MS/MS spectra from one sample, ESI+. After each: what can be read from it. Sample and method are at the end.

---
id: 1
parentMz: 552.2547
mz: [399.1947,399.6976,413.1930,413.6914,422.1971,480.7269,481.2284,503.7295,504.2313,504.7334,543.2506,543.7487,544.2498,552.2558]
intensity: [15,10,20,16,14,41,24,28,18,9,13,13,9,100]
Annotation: Not annotated. Elutes at 746 s.

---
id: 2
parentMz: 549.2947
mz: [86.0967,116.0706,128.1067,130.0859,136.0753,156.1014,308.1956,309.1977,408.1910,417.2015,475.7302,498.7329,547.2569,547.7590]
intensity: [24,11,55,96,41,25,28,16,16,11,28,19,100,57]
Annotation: By mass alone: 116.0706 C5H10NO2+, 86.0967 C5H12N+. Possible markers: 86.0967 (leucine or isoleucine immonium). Elutes at 749 s.

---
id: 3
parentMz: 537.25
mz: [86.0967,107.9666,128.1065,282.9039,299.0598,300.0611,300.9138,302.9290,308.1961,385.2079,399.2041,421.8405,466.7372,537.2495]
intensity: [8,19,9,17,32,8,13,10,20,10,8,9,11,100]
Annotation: By mass alone: 86.0967 C5H12N+. Possible markers: 86.0967 (leucine or isoleucine immonium). Elutes at 752 s.

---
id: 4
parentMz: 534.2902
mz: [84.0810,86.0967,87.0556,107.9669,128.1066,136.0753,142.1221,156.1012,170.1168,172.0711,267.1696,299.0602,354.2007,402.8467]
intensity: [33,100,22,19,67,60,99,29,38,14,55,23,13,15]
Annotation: By mass alone: 87.0556 C3H7N2O+, 86.0967 C5H12N+, 84.0810 C5H10N+. Possible markers: 86.0967 (leucine or isoleucine immonium), 84.0810 (lysine or pipecolate immonium). Elutes at 757 s.

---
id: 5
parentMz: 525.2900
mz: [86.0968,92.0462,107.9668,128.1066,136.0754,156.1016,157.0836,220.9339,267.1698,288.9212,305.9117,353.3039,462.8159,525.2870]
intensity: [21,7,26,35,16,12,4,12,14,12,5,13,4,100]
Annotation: By mass alone: 86.0968 C5H12N+. Possible markers: 86.0968 (leucine or isoleucine immonium). Elutes at 759 s.

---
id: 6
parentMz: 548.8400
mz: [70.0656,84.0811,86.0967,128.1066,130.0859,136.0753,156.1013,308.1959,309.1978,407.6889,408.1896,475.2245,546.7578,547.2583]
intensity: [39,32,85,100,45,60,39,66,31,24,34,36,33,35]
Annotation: By mass alone: 86.0967 C5H12N+, 84.0811 C5H10N+, 70.0656 C4H8N+. Possible markers: 86.0967 (leucine or isoleucine immonium), 84.0811 (lysine or pipecolate immonium), 70.0656 (proline immonium). Elutes at 762 s.

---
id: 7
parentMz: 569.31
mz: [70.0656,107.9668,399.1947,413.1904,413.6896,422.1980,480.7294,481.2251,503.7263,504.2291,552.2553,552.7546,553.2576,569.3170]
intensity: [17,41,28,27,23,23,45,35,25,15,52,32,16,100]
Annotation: By mass alone: 70.0656 C4H8N+. Possible markers: 70.0656 (proline immonium). Elutes at 762 s.

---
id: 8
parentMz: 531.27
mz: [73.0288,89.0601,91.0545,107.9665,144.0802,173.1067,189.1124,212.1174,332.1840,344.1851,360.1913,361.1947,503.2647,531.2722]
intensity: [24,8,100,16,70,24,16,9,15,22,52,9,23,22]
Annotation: By mass alone: 91.0545 C7H7+, 89.0601 C4H9O2+, 73.0288 C3H5O2+. Possible markers: 91.0545 (benzyl or tropylium). Elutes at 771 s.

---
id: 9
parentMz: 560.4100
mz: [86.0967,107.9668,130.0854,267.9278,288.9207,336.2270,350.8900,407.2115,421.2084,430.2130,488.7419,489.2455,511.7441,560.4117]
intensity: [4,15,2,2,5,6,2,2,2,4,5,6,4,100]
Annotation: By mass alone: 86.0967 C5H12N+. Elutes at 772 s.

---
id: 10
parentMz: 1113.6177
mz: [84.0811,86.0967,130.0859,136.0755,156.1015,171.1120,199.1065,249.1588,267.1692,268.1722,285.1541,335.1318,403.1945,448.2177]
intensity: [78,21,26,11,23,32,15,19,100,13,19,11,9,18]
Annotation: By mass alone: 86.0967 C5H12N+, 84.0811 C5H10N+. Possible markers: 86.0967 (leucine or isoleucine immonium), 84.0811 (lysine or pipecolate immonium). Elutes at 774 s.

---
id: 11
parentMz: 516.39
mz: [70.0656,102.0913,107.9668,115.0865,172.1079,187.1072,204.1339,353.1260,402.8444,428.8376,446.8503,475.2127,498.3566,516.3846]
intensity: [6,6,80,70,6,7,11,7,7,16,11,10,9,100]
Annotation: By mass alone: 172.1079 C7H14N3O2+, 115.0865 C5H11N2O+, 70.0656 C4H8N+. Elutes at 775 s.

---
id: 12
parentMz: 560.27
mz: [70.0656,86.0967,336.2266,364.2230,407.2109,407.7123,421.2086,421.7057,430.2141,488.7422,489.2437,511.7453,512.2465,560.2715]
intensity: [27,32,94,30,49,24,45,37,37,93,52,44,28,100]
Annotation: By mass alone: 86.0967 C5H12N+, 70.0656 C4H8N+. Possible markers: 86.0967 (leucine or isoleucine immonium), 70.0656 (proline immonium). Elutes at 775 s.

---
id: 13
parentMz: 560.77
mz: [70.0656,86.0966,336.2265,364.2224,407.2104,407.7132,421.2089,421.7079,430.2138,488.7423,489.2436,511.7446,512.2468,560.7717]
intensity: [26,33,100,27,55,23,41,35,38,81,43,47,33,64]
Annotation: By mass alone: 86.0966 C5H12N+, 70.0656 C4H8N+. Possible markers: 86.0966 (leucine or isoleucine immonium), 70.0656 (proline immonium). Elutes at 776 s.

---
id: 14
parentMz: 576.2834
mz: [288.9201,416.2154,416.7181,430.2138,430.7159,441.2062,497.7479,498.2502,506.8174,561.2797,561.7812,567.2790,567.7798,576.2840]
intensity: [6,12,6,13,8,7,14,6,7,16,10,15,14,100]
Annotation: Unassigned. Elutes at 782 s.

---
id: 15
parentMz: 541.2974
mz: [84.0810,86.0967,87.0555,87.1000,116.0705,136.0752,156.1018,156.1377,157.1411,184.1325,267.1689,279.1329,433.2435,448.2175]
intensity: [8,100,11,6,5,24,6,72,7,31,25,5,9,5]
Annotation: By mass alone: 116.0705 C5H10NO2+, 87.0555 C3H7N2O+, 86.0967 C5H12N+, 84.0810 C5H10N+. Possible markers: 86.0967 (leucine or isoleucine immonium). Elutes at 784 s.

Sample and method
Organism or sample type: Nostoc punctiforme
Instrument: Q Exactive
Preparation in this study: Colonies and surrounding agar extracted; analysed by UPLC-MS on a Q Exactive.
This injection: extract: colony and surrounding agar; strain: ATCC 29133 (PCC 73102); genotype: wild type
Project: Nostoc punctiforme ATCC 29133
MassIVE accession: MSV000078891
